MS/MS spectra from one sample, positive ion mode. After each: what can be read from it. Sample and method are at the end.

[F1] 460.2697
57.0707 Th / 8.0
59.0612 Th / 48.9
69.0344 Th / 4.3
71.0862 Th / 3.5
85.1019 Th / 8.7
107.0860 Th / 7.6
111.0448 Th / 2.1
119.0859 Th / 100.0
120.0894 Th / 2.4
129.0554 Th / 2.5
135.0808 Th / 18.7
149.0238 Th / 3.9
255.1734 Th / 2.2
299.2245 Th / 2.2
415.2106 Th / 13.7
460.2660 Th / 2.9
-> By mass alone: 119.0859 C9H11+, 107.0860 C8H11+, 85.1019 C6H13+, 59.0612 C2H7N2+, 57.0707 C4H9+. Formula: undetermined. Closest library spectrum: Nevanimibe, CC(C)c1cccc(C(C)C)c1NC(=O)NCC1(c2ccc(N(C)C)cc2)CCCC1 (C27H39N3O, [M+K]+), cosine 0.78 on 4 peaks; too weak to name it. RT 294 s.

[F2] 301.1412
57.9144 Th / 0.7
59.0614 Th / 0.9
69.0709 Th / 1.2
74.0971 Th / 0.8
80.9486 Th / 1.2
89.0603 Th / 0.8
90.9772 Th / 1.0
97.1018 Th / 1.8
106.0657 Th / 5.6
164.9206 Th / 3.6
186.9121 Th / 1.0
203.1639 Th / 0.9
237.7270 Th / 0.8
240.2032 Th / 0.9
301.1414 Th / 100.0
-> Ion formula probably C13H21N2O6+. The call may need more than this one scan. Confidence 0.58. RT 297 s.
Assigned peaks: 59.0614: C2H7N2+; 69.0709: C5H9+; 74.0971: C4H12N+; 89.0603: C4H9O2+; 97.1018: C7H13+; 106.0657: C7H8N+; 301.1414: precursor

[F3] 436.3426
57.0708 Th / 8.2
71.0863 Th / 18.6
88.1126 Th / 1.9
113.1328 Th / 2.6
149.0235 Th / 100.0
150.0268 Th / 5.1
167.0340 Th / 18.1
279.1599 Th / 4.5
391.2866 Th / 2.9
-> C26H46NO4+; most likely C26H42O4 as [M+NH4]+. No structure assigned. Likely class: Benzene and substituted derivatives. Confidence 0.93. RT 298 s.
Chance of each structure for C26H42O4 [M+NH4]+: Dinonyl phthalate, CCCCCCCCCOC(=O)c1ccccc1C(=O)OCCCCCCCCC (0.11); Octyl decyl phthalate, CCCCCCCCCCOC(=O)c1ccccc1C(=O)OCCCCCCCC (0.05); 1-O-heptyl 2-O-undecyl benzene-1,2-dicarboxylate, CCCCCCCCCCCOC(=O)c1ccccc1C(=O)OCCCCCCC (0.04); bis(2-ethylheptyl) benzene-1,2-dicarboxylate, CCCCCC(CC)COC(=O)c1ccccc1C(=O)OCC(CC)CCCCC (0.03); none of these (0.77)
Assigned peaks: 57.0708: C4H9+; 71.0863: C5H11+; 149.0235: C8H5O3+; 167.0340: C8H7O4+; 279.1599: C16H23O4+

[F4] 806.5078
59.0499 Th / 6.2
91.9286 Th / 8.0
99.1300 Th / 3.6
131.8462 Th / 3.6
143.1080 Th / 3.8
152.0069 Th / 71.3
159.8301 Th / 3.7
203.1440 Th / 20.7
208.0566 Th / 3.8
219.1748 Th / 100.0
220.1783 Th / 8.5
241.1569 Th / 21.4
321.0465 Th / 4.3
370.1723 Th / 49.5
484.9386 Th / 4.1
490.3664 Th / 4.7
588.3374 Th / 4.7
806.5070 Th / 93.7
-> Tentatively Irganox 3114, CC(C)(C)c1cc(Cn2c(=O)n(Cc3cc(C(C)(C)C)c(O)c(C(C)(C)C)c3)c(=O)n(Cc3cc(C(C)(C)C)c(O)c(C(C)(C)C)c3)c2=O)cc(C(C)(C)C)c1O (C48H69N3O6, [M+Na]+). Likely class: Benzene and substituted derivatives. Confidence 0.68. RT 299 s.
Chance of each structure for C48H69N3O6 [M+Na]+: Irganox 3114, CC(C)(C)c1cc(Cn2c(=O)n(Cc3cc(C(C)(C)C)c(O)c(C(C)(C)C)c3)c(=O)n(Cc3cc(C(C)(C)C)c(O)c(C(C)(C)C)c3)c2=O)cc(C(C)(C)C)c1O (0.68); none of these (0.32)
Assigned peaks: 59.0499: C3H7O+; 152.0069: C3H3N3NaO3+; 203.1440: C14H19O+; 219.1748: C15H23O+; 588.3374: C36H46NO6+; 806.5070: precursor

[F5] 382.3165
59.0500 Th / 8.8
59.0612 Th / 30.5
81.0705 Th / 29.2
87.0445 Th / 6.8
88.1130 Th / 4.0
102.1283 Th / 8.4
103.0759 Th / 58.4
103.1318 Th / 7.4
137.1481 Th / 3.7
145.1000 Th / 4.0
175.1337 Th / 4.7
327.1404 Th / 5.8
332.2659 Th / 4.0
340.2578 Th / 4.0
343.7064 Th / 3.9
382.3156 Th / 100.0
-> By mass alone: 102.1283 C6H16N+, 88.1130 C5H14N+, 87.0445 C4H7O2+, 81.0705 C6H9+, 59.0612 C2H7N2+, 59.0500 C3H7O+. Formula: undetermined. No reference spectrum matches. RT 300 s.

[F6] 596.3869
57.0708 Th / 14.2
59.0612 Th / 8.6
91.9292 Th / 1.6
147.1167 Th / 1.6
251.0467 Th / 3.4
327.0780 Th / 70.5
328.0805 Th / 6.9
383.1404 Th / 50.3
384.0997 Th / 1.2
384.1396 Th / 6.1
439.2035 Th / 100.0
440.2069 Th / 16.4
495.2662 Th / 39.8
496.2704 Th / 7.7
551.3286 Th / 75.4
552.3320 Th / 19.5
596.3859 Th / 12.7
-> By mass alone: 59.0612 C2H7N2+, 57.0708 C4H9+. Formula candidates: C36H55NO4P+ 0.09. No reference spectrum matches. RT 300 s.

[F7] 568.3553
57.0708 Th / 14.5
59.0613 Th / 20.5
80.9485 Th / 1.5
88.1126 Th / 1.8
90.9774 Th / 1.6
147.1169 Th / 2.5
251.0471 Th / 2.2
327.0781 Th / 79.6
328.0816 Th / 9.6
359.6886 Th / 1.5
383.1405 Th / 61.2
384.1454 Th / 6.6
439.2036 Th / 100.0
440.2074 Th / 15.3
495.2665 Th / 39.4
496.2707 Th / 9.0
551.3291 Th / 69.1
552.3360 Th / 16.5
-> C34H51NO4P+; most likely C34H47O4P as [M+NH4]+. No structure assigned. Likely class: Organic phosphoric acids and derivatives. Confidence 0.89. RT 302 s.
Chance of each structure for C34H47O4P [M+NH4]+: bis(2,4-ditert-butylphenyl) phenyl phosphate, CC(C)(C)c1ccc(OP(=O)(Oc2ccccc2)Oc2ccc(C(C)(C)C)cc2C(C)(C)C)c(C(C)(C)C)c1 (0.44); CC(C)(C)c1ccc(OP(=O)(Oc2ccc(C(C)(C)C)cc2)Oc2ccc(C(C)(C)C)cc2C(C)(C)C)cc1 (in silico) (0.04); none of these (0.52)
Assigned peaks: 57.0708: C4H9+; 327.0781: C18H16O4P+; 383.1405: C22H24O4P+; 439.2036: C26H32O4P+; 495.2665: C30H40O4P+; 551.3291: C34H48O4P+; 552.3360: C34H49O4P+•

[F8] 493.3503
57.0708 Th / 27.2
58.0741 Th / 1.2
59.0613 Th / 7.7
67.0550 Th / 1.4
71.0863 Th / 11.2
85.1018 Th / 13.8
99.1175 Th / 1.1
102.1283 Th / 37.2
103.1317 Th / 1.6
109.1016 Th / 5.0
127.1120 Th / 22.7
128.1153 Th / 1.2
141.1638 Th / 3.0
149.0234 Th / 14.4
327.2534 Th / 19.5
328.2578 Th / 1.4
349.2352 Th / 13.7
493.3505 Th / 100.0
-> Ion formula C27H50NaO6+; adduct and structure open. Likely class: Glycerolipids. Confidence 0.99. RT 303 s.
Assigned peaks: 57.0708: C4H9+; 71.0863: C5H11+; 85.1018: C6H13+; 109.1016: C8H13+; 127.1120: C8H15O+; 141.1638: C10H21+; 149.0234: C8H5O3+; 349.2352: C19H34NaO4+; 493.3505: precursor

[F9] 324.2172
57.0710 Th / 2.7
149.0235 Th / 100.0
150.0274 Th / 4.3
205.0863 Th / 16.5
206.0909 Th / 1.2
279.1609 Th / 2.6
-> Tentatively 2-O-(3-methylbutyl) 1-O-pentyl benzene-1,2-dicarboxylate, CCCCCOC(=O)c1ccccc1C(=O)OCCC(C)C or a related isomer (C18H26O4, [M+NH4]+). Likely class: Benzene and substituted derivatives. Confidence 0.51. RT 306 s.
Assigned peaks: 149.0235: C8H5O3+

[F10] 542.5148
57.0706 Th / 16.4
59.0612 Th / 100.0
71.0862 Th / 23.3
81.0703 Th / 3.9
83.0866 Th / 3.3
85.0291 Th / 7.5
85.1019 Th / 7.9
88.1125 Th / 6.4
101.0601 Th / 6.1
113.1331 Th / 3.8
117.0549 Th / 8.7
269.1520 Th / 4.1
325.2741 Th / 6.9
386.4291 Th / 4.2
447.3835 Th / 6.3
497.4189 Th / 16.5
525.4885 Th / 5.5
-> By mass alone: 117.0549 C5H9O3+, 88.1125 C5H14N+, 85.1019 C6H13+, 85.0291 C4H5O2+, 71.0862 C5H11+, 59.0612 C2H7N2+, 57.0706 C4H9+. Formula: undetermined. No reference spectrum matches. RT 308 s.

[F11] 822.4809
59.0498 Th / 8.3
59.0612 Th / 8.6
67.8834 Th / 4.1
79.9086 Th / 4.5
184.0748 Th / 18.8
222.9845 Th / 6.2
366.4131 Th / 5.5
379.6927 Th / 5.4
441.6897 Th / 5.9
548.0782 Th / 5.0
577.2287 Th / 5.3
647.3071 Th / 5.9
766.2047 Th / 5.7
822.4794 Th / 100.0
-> By mass alone: 59.0612 C2H7N2+, 59.0498 C3H7O+. Formula: undetermined. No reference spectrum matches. RT 310 s.

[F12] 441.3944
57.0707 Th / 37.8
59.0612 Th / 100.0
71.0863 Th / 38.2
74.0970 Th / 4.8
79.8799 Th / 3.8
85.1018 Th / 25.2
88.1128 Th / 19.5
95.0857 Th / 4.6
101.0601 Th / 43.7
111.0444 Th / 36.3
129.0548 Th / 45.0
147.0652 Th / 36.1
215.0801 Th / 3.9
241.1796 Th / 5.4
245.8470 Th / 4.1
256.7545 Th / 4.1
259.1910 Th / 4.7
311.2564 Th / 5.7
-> C27H53O4+; most likely C27H52O4 as [M+H]+. No structure assigned. Likely class: Fatty Acyls. Confidence 0.90. RT 310 s.
Chance of each structure for C27H52O4 [M+H]+: CCCCCCCCCCCCCOC(=O)CCCCC(=O)OCCCCCCCC (in silico) (0.14); none of these (0.86)
Assigned peaks: 57.0707: C4H9+; 71.0863: C5H11+; 85.1018: C6H13+; 95.0857: C7H11+; 101.0601: C5H9O2+; 111.0444: C6H7O2+; 129.0548: C6H9O3+; 147.0652: C6H11O4+; 241.1796: C14H25O3+; 259.1910: C14H27O4+

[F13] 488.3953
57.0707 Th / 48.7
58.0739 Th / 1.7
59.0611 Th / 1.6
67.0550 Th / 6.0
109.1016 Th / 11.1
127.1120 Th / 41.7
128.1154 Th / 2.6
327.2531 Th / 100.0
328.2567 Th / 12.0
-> Ion formula probably C27H54NO6+. RT 310 s.
Assigned peaks: 57.0707: C4H9+; 67.0550: C5H7+; 109.1016: C8H13+; 127.1120: C8H15O+; 327.2531: C19H35O4+

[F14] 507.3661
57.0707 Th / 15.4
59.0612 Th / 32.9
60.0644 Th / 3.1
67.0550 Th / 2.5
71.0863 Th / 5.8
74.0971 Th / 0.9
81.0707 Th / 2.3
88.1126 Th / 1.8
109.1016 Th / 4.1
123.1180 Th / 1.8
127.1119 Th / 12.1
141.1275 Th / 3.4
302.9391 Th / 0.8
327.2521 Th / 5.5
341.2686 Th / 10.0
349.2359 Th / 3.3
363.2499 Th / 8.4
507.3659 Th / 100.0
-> Ion formula C28H52NaO6+; adduct and structure open. Confidence 0.98. RT 313 s.
Assigned peaks: 57.0707: C4H9+; 67.0550: C5H7+; 71.0863: C5H11+; 81.0707: C6H9+; 109.1016: C8H13+; 123.1180: C9H15+; 127.1119: C8H15O+; 141.1275: C9H17O+; 327.2521: C17H36NaO4+; 349.2359: C19H34NaO4+; 363.2499: C20H36NaO4+; 507.3659: precursor

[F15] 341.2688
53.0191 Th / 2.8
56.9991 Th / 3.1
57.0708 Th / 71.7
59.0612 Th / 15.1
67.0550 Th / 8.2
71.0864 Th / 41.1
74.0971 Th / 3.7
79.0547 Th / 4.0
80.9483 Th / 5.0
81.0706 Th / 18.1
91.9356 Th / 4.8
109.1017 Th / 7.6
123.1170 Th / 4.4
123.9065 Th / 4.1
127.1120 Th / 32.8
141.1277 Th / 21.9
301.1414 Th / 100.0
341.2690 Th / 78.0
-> Ion formula C20H37O4+; adduct and structure open. Possibly formed in the source. Confidence 0.99. RT 313 s.
Assigned peaks: 57.0708: C4H9+; 67.0550: C5H7+; 71.0864: C5H11+; 81.0706: C6H9+; 109.1017: C8H13+; 123.1170: C9H15+; 127.1120: C8H15O+; 141.1277: C9H17O+; 341.2690: precursor

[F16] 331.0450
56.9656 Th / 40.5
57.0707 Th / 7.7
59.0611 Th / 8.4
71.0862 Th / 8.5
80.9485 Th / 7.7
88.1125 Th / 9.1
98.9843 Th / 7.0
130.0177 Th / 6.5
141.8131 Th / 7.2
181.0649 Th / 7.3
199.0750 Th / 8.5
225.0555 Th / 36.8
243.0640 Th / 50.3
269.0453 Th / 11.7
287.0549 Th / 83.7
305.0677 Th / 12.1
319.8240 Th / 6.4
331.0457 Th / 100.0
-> By mass alone: 88.1125 C5H14N+, 71.0862 C5H11+, 59.0611 C2H7N2+, 57.0707 C4H9+. Formula: undetermined. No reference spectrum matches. RT 313 s.

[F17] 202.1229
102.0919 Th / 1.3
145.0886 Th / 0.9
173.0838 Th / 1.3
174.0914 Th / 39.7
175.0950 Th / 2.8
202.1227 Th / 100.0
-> Tentatively 6-ethoxy-2,4-dimethylquinoline, CCOc1ccc2nc(C)cc(C)c2c1 (C13H15NO, [M+H]+). Confidence 0.66. RT 314 s.
Chance of each structure for C13H15NO [M+H]+: 6-ethoxy-2,4-dimethylquinoline, CCOc1ccc2nc(C)cc(C)c2c1 (0.66); none of these (0.34)
Assigned peaks: 174.0914: C11H12NO+; 202.1227: precursor

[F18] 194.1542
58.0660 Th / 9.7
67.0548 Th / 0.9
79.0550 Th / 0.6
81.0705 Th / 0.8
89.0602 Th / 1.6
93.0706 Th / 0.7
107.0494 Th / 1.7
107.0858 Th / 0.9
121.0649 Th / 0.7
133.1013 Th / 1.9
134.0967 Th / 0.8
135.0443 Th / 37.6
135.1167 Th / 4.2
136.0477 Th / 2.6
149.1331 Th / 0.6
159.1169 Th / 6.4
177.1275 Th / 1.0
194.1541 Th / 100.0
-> C12H20NO+; most likely C12H19NO as [M+H]+. No structure assigned. RT 315 s.

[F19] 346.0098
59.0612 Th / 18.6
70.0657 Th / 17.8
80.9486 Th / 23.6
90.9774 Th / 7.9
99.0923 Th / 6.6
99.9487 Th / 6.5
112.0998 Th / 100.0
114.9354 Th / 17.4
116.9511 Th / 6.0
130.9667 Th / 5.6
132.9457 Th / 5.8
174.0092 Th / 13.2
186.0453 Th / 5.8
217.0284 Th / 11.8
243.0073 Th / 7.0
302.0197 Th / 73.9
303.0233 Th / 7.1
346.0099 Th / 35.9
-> Probably not a sample metabolite as such: iron adduct ion, FeC10H14N2O8+. Confidence 0.56. RT 315 s.

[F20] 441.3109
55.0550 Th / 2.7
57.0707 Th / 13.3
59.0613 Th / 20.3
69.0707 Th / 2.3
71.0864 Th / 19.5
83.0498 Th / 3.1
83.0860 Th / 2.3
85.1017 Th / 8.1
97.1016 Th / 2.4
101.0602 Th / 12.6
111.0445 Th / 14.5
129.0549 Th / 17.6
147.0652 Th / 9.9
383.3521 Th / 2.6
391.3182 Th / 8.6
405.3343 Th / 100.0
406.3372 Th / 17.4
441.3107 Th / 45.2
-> Precursor loses HCl to 405.3343. By mass alone: 85.1017 C6H13+, 71.0864 C5H11+, 59.0613 C2H7N2+, 57.0707 C4H9+. Formula: undetermined. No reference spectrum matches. RT 320 s.

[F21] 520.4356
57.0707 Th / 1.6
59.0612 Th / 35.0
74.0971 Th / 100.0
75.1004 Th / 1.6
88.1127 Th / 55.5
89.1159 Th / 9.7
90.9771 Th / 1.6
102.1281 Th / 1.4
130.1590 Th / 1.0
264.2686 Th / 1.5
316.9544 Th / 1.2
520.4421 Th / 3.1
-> By mass alone: 88.1127 C5H14N+, 74.0971 C4H12N+, 59.0612 C2H7N2+. Formula: undetermined. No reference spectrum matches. RT 324 s.

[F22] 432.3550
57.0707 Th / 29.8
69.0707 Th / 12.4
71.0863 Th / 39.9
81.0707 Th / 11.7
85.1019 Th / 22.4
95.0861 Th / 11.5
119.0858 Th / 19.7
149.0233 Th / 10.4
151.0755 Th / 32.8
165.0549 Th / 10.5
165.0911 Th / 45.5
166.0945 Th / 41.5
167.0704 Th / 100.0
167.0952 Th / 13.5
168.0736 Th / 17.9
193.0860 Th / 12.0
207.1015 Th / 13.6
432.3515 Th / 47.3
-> Ion formula probably C28H47O3+. The selected precursor is its M+1 isotope peak. Confidence 0.85. RT 324 s.

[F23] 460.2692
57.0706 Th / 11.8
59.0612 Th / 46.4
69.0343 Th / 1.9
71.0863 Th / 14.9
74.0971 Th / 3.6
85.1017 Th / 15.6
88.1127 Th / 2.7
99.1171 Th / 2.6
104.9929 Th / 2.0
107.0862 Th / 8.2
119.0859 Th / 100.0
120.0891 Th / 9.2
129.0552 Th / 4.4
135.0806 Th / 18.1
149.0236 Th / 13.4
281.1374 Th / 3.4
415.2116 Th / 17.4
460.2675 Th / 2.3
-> Precursor loses C2H7N to 415.2116. By mass alone: 119.0859 C9H11+, 107.0862 C8H11+, 85.1017 C6H13+, 71.0863 C5H11+, 59.0612 C2H7N2+, 57.0706 C4H9+. Formula: undetermined. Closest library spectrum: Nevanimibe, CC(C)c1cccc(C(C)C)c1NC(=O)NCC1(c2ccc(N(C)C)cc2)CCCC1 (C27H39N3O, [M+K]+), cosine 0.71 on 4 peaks; too weak to name it. RT 324 s.

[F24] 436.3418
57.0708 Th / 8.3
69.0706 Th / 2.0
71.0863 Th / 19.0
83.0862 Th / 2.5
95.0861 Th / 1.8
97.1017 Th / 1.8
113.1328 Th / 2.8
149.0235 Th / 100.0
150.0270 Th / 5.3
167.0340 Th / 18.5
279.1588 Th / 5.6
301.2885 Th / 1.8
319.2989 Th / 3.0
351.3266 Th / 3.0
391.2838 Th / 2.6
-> C26H46NO4+; most likely C26H42O4 as [M+NH4]+. No structure assigned. Likely class: Benzene and substituted derivatives. Confidence 0.92. RT 325 s.
Chance of each structure for C26H42O4 [M+NH4]+: Dinonyl phthalate, CCCCCCCCCOC(=O)c1ccccc1C(=O)OCCCCCCCCC (0.11); Octyl decyl phthalate, CCCCCCCCCCOC(=O)c1ccccc1C(=O)OCCCCCCCC (0.05); 1-O-heptyl 2-O-undecyl benzene-1,2-dicarboxylate, CCCCCCCCCCCOC(=O)c1ccccc1C(=O)OCCCCCCC (0.04); bis(2-ethylheptyl) benzene-1,2-dicarboxylate, CCCCCC(CC)COC(=O)c1ccccc1C(=O)OCC(CC)CCCCC (0.03); none of these (0.77)
Assigned peaks: 57.0708: C4H9+; 71.0863: C5H11+; 149.0235: C8H5O3+; 167.0340: C8H7O4+; 279.1588: C16H23O4+

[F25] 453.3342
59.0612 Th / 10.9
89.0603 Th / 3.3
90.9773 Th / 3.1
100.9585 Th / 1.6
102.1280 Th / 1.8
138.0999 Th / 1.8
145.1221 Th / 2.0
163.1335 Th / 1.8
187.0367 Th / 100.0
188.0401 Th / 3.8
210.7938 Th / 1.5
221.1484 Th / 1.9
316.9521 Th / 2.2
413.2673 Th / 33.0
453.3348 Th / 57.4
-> C28H46NaO3+; most likely C28H46O3 as [M+Na]+. No structure assigned. Another ion of the same compound would help confirm this. Confidence 0.70. RT 326 s.
Assigned peaks: 187.0367: C9H8NaO3+; 453.3348: precursor

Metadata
Organism: Homo sapiens
Preparation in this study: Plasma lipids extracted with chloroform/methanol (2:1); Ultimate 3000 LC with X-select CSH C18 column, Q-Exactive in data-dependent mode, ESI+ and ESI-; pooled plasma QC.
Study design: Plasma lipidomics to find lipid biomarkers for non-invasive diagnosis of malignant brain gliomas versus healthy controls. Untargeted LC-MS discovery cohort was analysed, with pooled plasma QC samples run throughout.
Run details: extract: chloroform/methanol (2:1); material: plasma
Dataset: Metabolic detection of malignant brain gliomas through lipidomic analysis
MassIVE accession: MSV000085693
